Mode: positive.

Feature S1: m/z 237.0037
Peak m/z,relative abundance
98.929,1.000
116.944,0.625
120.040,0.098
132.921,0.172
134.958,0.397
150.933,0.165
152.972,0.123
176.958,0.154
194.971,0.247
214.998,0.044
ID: Reads as inorganic or metal-containing ion. Confidence 0.80. RT 71 s.

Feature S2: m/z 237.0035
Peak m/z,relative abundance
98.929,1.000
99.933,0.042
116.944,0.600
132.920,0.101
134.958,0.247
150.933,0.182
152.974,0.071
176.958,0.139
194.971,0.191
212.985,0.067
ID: Reads as inorganic or metal-containing ion. Confidence 0.80. RT 116 s.

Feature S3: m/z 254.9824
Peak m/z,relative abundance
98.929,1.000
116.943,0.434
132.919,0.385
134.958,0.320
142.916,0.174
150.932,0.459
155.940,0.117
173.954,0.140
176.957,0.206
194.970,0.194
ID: Reads as inorganic or metal-containing ion. Confidence 0.80. RT 82 s.

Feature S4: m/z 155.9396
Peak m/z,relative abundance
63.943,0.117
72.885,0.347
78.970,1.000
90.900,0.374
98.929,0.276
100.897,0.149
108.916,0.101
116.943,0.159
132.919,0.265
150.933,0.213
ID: Reads as inorganic or metal-containing ion. Confidence 0.80. RT 99 s.

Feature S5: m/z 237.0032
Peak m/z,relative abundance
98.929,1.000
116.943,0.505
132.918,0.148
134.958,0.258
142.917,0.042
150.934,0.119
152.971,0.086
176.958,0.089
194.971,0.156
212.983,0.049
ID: Reads as inorganic or metal-containing ion. Confidence 0.80. RT 76 s.

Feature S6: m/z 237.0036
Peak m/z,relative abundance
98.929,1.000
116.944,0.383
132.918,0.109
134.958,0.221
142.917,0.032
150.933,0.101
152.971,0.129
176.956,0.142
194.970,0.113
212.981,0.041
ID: Reads as inorganic or metal-containing ion. Confidence 0.80. RT 112 s.

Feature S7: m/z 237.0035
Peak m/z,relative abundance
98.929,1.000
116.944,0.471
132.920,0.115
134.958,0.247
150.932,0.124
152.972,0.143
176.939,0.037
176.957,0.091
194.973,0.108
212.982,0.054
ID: Reads as inorganic or metal-containing ion. Confidence 0.80. RT 73 s.

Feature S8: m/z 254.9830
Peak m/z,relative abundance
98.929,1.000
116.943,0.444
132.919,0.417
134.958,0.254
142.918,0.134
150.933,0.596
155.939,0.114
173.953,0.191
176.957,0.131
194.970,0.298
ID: Reads as inorganic or metal-containing ion. Confidence 0.80. RT 112 s.

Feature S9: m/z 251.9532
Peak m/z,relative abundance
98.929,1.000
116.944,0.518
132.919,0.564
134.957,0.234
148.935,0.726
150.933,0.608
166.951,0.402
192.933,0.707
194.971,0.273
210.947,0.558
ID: Reads as inorganic or metal-containing ion. Confidence 0.80. RT 65 s.

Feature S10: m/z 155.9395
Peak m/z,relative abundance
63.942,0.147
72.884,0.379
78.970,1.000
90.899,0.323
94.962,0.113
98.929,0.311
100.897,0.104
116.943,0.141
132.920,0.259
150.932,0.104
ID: Reads as inorganic or metal-containing ion. Confidence 0.80. RT 97 s.

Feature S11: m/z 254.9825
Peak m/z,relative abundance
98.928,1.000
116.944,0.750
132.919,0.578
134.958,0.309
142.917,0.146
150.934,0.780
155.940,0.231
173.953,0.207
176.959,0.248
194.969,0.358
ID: Reads as inorganic or metal-containing ion. Confidence 0.80. RT 116 s.

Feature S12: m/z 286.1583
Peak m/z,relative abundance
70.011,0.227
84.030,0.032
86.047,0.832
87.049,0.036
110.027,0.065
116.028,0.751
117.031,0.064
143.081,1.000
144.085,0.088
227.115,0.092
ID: Candidate ion formulas, none certain: C13H24N3O2S+ (64% of fragment height). RT 131 s.

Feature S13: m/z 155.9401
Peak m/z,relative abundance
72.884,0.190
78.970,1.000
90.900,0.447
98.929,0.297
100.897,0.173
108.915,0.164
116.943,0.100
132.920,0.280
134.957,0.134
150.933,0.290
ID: Reads as inorganic or metal-containing ion. Confidence 0.80. RT 132 s.

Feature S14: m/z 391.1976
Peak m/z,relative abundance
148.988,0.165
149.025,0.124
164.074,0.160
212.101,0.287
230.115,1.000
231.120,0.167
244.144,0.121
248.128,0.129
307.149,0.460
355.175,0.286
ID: Losses from the precursor: 2 H2O to 355.175. RT 71 s.

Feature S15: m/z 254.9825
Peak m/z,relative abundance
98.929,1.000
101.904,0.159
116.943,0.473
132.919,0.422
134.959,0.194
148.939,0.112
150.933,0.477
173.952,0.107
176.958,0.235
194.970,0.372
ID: Reads as inorganic or metal-containing ion. Confidence 0.80. RT 80 s.

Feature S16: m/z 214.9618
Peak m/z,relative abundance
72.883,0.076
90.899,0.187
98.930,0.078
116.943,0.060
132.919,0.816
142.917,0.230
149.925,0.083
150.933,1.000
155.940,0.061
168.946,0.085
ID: Reads as inorganic or metal-containing ion. Confidence 0.80. RT 126 s.

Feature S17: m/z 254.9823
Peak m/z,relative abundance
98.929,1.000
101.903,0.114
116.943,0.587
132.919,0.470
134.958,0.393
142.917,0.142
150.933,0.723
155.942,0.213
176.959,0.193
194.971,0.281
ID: Reads as inorganic or metal-containing ion. Confidence 0.80. RT 120 s.

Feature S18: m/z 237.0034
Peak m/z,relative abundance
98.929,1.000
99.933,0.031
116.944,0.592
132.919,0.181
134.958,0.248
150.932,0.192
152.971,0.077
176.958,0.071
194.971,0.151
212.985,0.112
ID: Reads as inorganic or metal-containing ion. Confidence 0.80. RT 110 s.

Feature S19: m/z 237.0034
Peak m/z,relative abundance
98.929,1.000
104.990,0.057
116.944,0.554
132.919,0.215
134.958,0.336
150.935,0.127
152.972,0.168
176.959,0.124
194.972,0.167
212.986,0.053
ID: Reads as inorganic or metal-containing ion. Confidence 0.80. RT 78 s.

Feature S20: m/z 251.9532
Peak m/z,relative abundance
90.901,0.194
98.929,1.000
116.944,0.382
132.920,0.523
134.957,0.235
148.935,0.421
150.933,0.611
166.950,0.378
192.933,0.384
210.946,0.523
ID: Reads as inorganic or metal-containing ion. Confidence 0.80. RT 71 s.

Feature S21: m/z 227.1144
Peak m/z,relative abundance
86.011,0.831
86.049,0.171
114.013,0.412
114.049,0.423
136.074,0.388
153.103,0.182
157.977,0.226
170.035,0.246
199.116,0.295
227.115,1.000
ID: Unassigned. RT 129 s.

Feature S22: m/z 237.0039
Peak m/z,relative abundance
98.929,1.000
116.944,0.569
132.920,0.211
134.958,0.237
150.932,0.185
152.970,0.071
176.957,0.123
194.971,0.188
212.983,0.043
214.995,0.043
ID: Reads as inorganic or metal-containing ion. Confidence 0.80. RT 115 s.

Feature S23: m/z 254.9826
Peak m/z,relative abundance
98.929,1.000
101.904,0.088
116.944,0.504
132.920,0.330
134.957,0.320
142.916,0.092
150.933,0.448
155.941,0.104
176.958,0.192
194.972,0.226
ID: Reads as inorganic or metal-containing ion. Confidence 0.80. RT 78 s.

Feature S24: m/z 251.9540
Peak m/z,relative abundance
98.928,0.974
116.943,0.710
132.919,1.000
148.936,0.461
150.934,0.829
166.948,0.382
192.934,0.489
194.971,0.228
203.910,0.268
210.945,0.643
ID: Reads as inorganic or metal-containing ion. Confidence 0.80. RT 69 s.

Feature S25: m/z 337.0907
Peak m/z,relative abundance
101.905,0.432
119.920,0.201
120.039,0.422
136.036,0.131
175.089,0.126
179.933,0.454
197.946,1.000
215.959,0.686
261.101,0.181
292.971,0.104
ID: Reads as metal adduct ion. Confidence 0.54. RT 104 s.

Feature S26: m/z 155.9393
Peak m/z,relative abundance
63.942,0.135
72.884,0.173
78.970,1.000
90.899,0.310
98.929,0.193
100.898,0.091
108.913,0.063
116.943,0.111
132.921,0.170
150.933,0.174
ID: Reads as inorganic or metal-containing ion. Confidence 0.80. RT 91 s.

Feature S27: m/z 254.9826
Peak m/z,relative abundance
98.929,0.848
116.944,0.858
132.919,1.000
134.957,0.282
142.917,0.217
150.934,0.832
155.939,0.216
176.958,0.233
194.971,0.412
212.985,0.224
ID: Reads as inorganic or metal-containing ion. Confidence 0.80. RT 114 s.

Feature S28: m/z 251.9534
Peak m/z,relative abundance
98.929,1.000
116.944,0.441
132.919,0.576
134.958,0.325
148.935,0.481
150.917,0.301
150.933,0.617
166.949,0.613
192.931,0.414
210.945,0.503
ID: Reads as inorganic or metal-containing ion. Confidence 0.80. RT 67 s.

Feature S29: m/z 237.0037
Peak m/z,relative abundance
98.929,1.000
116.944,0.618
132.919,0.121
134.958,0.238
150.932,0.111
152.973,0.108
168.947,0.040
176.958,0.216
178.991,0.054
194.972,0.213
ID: Reads as inorganic or metal-containing ion. Confidence 0.80. RT 80 s.

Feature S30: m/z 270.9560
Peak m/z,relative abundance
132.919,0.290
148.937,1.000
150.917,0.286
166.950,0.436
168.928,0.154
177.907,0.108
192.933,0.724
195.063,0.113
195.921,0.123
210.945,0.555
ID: Reads as inorganic or metal-containing ion. Confidence 0.80. RT 87 s.

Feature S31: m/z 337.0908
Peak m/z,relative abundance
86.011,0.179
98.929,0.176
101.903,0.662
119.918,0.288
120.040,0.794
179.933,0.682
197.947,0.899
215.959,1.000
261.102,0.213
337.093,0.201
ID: Reads as metal adduct ion. Confidence 0.54. RT 108 s.

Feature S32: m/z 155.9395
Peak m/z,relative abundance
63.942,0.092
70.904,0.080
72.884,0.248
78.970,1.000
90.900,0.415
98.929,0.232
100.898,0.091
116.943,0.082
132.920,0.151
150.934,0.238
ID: Reads as inorganic or metal-containing ion. Confidence 0.80. RT 93 s.

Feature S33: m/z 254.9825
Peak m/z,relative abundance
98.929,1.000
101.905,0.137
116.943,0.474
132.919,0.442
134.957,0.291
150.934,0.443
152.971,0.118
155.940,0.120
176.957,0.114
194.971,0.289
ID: Reads as inorganic or metal-containing ion. Confidence 0.80. RT 76 s.

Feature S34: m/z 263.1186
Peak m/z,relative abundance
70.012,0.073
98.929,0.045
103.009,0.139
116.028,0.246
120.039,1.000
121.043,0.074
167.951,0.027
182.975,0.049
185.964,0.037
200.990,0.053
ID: Candidate ion formulas, none certain: C9H19N4O3S+ (55% of fragment height). RT 135 s.

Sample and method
Organism or sample type: Bacteroides vulgatus
MS platform: impact HD
Study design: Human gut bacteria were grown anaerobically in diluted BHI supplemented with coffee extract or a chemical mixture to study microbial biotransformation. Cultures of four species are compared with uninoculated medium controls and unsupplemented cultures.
Treatment: no supplement (control)
Extract: 50% methanol-water
Setting: anaerobic
Time: 48 h
Strain: ATCC 8482
Medium: diluted BHI
Project: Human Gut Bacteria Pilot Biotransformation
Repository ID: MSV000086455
